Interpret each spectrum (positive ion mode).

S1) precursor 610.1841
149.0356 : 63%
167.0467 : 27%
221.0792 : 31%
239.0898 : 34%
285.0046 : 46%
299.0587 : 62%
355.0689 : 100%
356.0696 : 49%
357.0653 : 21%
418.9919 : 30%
Likely siloxane background ion. This scan alone may not settle the call. (p = 0.93). Eluted at 11.0 min.

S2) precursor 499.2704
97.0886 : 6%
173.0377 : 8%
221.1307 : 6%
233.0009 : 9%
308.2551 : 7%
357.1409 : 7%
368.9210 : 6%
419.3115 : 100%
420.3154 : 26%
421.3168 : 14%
Tentative composition C24H44NaO7S+. (p = 0.62). Eluted at 6.3 min.

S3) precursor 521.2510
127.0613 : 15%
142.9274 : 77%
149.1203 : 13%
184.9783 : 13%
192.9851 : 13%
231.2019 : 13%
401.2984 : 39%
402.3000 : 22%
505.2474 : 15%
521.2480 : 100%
Unassigned. Eluted at 6.3 min.

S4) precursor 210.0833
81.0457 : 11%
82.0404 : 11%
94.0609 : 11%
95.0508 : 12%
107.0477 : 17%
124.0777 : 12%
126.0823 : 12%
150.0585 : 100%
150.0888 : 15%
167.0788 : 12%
Neutral losses: HNCO to 167.0788. Low-mass fragments fit 81.0457 C4H5N2+. Eluted at 11.9 min.

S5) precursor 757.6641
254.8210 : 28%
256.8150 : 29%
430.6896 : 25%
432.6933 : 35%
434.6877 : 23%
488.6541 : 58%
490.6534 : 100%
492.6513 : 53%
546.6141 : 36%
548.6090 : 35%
Tentative composition C47H90NaO5+. This ion alone may not settle the call. Some main peaks are unassigned, so the spectrum may be mixed. Eluted at 10.8 min.

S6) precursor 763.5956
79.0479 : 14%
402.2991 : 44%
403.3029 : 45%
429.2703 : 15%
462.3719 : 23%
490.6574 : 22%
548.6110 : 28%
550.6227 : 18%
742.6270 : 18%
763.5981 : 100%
Fragments: 548.6110 C38H78N+, 462.3719 C25H53NO4P+, 402.2991 C25H40NO3+. Tentative composition C41H84N2O8P+. Eluted at 8.3 min.

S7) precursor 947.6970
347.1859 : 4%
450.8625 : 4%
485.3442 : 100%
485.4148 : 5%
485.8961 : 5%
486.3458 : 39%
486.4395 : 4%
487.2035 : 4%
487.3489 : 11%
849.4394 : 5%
Tentative composition C50H100NaO14+. This ion alone may not settle the call. (p = 0.72). Eluted at 7.0 min.

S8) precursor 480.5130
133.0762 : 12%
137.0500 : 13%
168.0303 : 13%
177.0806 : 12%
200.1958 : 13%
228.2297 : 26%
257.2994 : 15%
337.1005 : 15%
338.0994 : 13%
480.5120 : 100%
Tentative composition C32H66NO+. Some main peaks are unassigned, so the spectrum may be mixed. Eluted at 9.8 min.

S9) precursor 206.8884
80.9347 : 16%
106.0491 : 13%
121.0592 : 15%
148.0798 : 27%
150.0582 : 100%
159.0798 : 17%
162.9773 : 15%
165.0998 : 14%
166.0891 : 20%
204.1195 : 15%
Unassigned. Eluted at 12.7 min.

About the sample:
Species: Porites
MS platform: maXis
Study design: Coral (Porites) samples were collected to allow 3D visualization of the coral metabolome.
Material: coral tissue
Dataset: 3D Coral Metabolomics
